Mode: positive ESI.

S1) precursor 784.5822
725.5115 [100%] C39H75NaO8P+, 724.5730 [22%], 184.0127 [16%] C5H8NNaO3P+, 600.6943 [7%], 726.4550 [7%], 601.7120 [3%], 676.4127 [2%]
Best ion formula, uncertain: C42H84NNaO8P+. Estimated probability 0.55. Observed at 53.9 min.

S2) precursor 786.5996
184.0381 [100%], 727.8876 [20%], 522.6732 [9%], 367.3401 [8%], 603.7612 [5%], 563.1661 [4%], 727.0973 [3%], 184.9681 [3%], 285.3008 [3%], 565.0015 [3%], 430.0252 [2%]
Best ion formula, uncertain: C44H85NO8P+. Observed at 53.9 min.

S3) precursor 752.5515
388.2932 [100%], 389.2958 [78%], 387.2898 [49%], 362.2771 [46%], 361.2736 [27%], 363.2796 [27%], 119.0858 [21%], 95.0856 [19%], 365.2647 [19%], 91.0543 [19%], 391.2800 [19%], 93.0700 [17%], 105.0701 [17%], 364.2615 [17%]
Small ions: 119.0858 C9H11+, 105.0701 C8H9+, 95.0856 C7H11+, 93.0700 C7H9+, 91.0543 C7H7+. Often a marker: 91.0543 (benzyl or tropylium); isomers are possible. Observed at 54.0 min.

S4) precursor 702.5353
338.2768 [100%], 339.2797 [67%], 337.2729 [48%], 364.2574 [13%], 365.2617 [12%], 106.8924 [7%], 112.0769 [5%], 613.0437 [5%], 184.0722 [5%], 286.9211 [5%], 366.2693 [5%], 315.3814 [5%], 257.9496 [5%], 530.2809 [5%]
Best ion formula, uncertain: C39H75NO7P+. Class: Glycerophospholipids. The selected precursor is its M+2 isotope peak. Estimated probability 0.89. Observed at 54.2 min.

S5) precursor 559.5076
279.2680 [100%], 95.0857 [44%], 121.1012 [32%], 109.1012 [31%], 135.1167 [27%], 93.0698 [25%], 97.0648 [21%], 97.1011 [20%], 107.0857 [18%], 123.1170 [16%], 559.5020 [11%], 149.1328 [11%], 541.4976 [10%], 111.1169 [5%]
Candidate ion formulas, none certain: C37H67O3+ (score 0.86, explains 84%); C32H67N2O5+ (score 0.10, explains 80%). Top candidate: [M+H]+ of C37H66O3. Assuming C37H67O3+: fragment formulas: 541.4976 C37H65O2+, 279.2680 C19H35O+, 149.1328 C11H17+, 135.1167 C10H15+, 123.1170 C9H15+, 121.1012 C9H13+, 111.1169 C8H15+, 109.1012 C8H13+, 107.0857 C8H11+, 97.1011 C7H13+, 97.0648 C6H9O+, 95.0857 C7H11+, 93.0698 C7H9+. Observed at 54.2 min.

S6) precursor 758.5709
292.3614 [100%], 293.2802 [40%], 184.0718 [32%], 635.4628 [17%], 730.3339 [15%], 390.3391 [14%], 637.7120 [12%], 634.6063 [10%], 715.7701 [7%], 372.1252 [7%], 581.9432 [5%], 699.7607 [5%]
Ion formula C42H81NO8P+; adduct and structure open. Observed at 54.4 min.

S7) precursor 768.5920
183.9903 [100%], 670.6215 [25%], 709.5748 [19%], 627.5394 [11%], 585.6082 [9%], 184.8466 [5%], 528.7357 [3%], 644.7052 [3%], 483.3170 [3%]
Best ion formula, uncertain: C44H83NO7P+. Observed at 54.6 min.

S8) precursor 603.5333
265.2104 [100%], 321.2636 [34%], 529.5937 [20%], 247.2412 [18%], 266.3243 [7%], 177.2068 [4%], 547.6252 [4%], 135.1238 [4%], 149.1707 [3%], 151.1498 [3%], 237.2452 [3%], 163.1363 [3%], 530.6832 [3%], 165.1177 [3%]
Best ion formula, uncertain: C39H71O4+. This scan alone may not settle the call. Observed at 54.9 min.

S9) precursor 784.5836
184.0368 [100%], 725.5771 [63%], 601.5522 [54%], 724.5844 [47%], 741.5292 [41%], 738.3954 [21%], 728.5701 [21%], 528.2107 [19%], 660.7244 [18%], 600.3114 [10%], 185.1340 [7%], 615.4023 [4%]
Best ion formula, uncertain: C44H83NO8P+. This scan alone may not settle the call. Observed at 54.9 min.

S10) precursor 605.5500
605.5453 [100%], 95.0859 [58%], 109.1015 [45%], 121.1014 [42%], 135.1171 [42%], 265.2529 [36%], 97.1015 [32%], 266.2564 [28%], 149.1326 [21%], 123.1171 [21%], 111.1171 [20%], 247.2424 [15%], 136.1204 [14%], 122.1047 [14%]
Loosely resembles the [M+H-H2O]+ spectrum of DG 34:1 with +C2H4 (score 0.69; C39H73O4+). Candidate ion formulas, none certain: C39H73O4+ (score 0.60, explains 75%). Assuming C39H73O4+: peaks explained: 265.2529 C18H33O+, 247.2424 C18H31+, 149.1326 C11H17+, 135.1171 C10H15+, 123.1171 C9H15+, 121.1014 C9H13+, 111.1171 C8H15+, 109.1015 C8H13+, 97.1015 C7H13+, 95.0859 C7H11+. Observed at 55.0 min.

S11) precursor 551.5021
95.0857 [100%] C7H11+, 551.5036 [80%] precursor, 109.1013 [66%] C8H13+, 123.1169 [33%] C9H15+, 239.2366 [29%] C16H31O+, 97.1013 [29%] C7H13+, 137.1324 [15%] C10H17+, 111.1168 [11%] C8H15+, 221.2264 [6%] C16H29+, 125.1320 [5%] C9H17+, 151.1485 [5%] C11H19+, 165.1626 [3%], 99.0801 [3%], 284.2931 [2%]
Ion formula C35H67O4+; adduct and structure open. Class: Glycerolipids. Estimated probability 1.00. Observed at 55.3 min.

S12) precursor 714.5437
325.2736 [100%] C20H37O3+, 337.2737 [50%] C21H37O3+, 339.2891 [40%] C21H39O3+, 390.2768 [16%] C20H41NO4P+, 378.2766 [9%] C19H41NO4P+, 95.0857 [8%] C7H11+, 292.2997 [7%] C20H38N+, 135.1168 [7%] C10H15+, 121.1013 [6%] C9H13+, 311.2580 [6%] C19H35O3+, 376.2608 [6%] C19H39NO4P+, 109.1013 [5%] C8H13+, 280.3001 [5%] C19H38N+, 97.1013 [5%] C7H13+
Likely formula C40H76NO7P ([M+H]+, ion C40H77NO7P+). Class: Glycerophospholipids. Estimated probability 0.99. Observed at 55.3 min.

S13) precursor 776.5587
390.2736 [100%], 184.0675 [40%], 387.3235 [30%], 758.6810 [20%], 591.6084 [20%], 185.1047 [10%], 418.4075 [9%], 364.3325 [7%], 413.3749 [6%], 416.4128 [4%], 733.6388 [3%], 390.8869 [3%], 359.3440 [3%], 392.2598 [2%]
Best ion formula, uncertain: C45H79NO7P+. Observed at 55.4 min.

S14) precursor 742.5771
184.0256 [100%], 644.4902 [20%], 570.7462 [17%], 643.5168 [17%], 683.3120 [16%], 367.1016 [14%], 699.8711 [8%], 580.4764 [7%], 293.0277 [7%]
Best ion formula, uncertain: C42H81NO7P+. This scan alone may not settle the call. Observed at 55.5 min.

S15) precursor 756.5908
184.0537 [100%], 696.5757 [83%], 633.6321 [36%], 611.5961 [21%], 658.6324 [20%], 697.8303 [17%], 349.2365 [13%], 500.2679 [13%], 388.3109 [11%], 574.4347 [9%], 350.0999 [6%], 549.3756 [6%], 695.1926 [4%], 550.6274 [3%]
Best ion formula, uncertain: C43H83NO7P+. This scan alone may not settle the call. Observed at 55.6 min.

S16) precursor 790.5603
184.0730 [100%] C5H15NO4P+, 185.0766 [19%], 186.0774 [19%], 649.5167 [10%] C36H74O7P+, 164.0084 [5%], 187.0809 [4%], 120.9662 [3%], 124.9995 [3%], 627.5361 [2%]
A weak lead: PS 36:1, C42H80NO10P, [M+H]+. The call may need more than this one scan. Estimated probability 0.58. Observed at 55.8 min.

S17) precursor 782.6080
723.5569 [100%] C42H78NO6P+•, 184.1353 [26%], 599.5833 [17%], 526.2199 [5%], 478.3420 [3%], 575.6268 [2%]
A weak lead: PE 40:2, C45H86NO8P, [M+H-H2O]+. This scan alone may not settle the call. Estimated probability 0.67. Observed at 55.9 min.

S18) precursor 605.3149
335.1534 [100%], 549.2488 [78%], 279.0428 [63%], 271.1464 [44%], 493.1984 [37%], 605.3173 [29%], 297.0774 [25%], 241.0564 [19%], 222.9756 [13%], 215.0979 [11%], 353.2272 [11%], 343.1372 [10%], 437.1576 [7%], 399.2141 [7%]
Ion formula C33H51O6P2+; adduct and structure open. This scan alone may not settle the call. Observed at 56.0 min.

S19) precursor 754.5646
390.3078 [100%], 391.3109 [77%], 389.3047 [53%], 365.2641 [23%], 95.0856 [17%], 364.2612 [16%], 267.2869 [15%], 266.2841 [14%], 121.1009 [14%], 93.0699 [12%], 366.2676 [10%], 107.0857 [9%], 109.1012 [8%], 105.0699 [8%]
Small ions: 121.1009 C9H13+, 109.1012 C8H13+, 107.0857 C8H11+, 105.0699 C8H9+, 95.0856 C7H11+, 93.0699 C7H9+. Observed at 56.1 min.

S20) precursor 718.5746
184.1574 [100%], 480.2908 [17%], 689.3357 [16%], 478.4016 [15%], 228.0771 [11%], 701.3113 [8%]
Best ion formula, uncertain: C40H81NO7P+. This scan alone may not settle the call. Some main peaks are unassigned, so the spectrum may be mixed. Observed at 56.3 min.

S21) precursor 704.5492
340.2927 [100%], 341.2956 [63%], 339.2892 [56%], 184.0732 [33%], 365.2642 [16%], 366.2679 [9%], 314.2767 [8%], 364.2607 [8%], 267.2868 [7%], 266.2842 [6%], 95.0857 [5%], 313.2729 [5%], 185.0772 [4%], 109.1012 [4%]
Best ion formula, uncertain: C39H77NO7P+. The selected precursor is its M+2 isotope peak. Estimated probability 0.57. Observed at 56.4 min.

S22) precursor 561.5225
95.0856 [100%] C7H11+, 121.1011 [74%] C9H13+, 135.1167 [73%] C10H15+, 279.2678 [69%] C19H35O+, 109.1013 [61%] C8H13+, 93.0699 [54%] C7H9+, 97.1012 [53%] C7H13+, 107.0854 [38%] C8H11+, 97.0648 [38%] C6H9O+, 123.1166 [17%] C9H15+, 149.1325 [16%] C11H17+, 91.0545 [12%] C7H7+, 111.1167 [11%] C8H15+, 111.0812 [9%] C7H11O+
Likely formula C37H68O3 ([M+H]+, ion C37H69O3+). Estimated probability 0.80. Observed at 56.4 min.

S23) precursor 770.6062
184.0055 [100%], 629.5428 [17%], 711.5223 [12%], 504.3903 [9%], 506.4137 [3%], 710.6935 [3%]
Best ion formula, uncertain: C44H85NO7P+. Observed at 56.5 min.

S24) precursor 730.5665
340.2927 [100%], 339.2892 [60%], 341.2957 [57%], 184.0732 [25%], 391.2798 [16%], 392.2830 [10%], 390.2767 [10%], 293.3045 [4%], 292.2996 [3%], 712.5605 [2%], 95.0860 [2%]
Best ion formula, uncertain: C41H79NO7P+. The selected precursor is its M+2 isotope peak. Estimated probability 0.62. Observed at 56.7 min.

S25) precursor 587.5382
95.0856 [100%] C7H11+, 109.1013 [56%] C8H13+, 121.1011 [52%] C9H13+, 93.0700 [42%] C7H9+, 135.1167 [38%] C10H15+, 107.0855 [38%] C8H11+, 97.1013 [29%] C7H13+, 133.1009 [29%] C10H13+, 119.0855 [28%] C9H11+, 97.0648 [26%] C6H9O+, 91.0542 [21%] C7H7+, 123.1166 [19%] C9H15+, 305.2841 [16%] C21H37O+, 147.1168 [16%] C11H15+
Best ion formula, uncertain: C39H71O3+. Estimated probability 0.71. Observed at 56.8 min.

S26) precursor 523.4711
95.0856 [100%] C7H11+, 109.1012 [66%] C8H13+, 523.4713 [60%] precursor, 123.1168 [35%] C9H15+, 97.1012 [27%] C7H13+, 211.2053 [21%] C14H27O+, 137.1324 [17%] C10H17+, 111.1168 [15%] C8H15+, 239.2362 [12%] C16H31O+, 193.1947 [5%] C14H25+, 151.1481 [4%] C11H19+, 125.1324 [3%], 221.2252 [3%], 165.1638 [2%]
Best ion formula, uncertain: C33H63O4+. Observed at 56.8 min.

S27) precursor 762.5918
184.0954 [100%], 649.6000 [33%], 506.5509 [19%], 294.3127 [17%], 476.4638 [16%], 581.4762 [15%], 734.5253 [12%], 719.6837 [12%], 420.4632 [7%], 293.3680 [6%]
Best ion formula, uncertain: C42H83NO8P+. The selected precursor is its M+2 isotope peak. Observed at 56.9 min.

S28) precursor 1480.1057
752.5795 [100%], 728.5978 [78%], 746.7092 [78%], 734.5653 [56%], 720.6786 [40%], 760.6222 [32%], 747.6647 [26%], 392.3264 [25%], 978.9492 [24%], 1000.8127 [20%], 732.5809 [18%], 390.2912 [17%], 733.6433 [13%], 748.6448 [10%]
Best ion formula, uncertain: C84H157N2O14P2+. Another ion of the same compound would help confirm this. Some main peaks are unassigned, so the spectrum may be mixed. Observed at 57.0 min.

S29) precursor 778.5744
392.2489 [100%], 418.2875 [79%], 760.5419 [51%] C45H77O7P+•, 387.2490 [38%] C17H40O7P+, 637.5548 [37%] C43H73O3+, 390.2646 [27%] C23H36NO4+, 361.2740 [18%] C23H37O3+, 364.2530 [13%], 389.3373 [9%], 415.2982 [6%], 464.3589 [5%], 393.3499 [3%], 394.3003 [2%]
A weak lead: PE O-40:6, C45H80NO7P, [M+H]+. Estimated probability 0.51. Observed at 57.0 min.

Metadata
Organism: Homo sapiens
Acquired on: LTQ Orbitrap Velos
Treatment: mock infection
Time: 36 h
Strain: Calu-3
Extract: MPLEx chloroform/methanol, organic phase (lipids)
Material: cultured lung cells, lipid extract
Method: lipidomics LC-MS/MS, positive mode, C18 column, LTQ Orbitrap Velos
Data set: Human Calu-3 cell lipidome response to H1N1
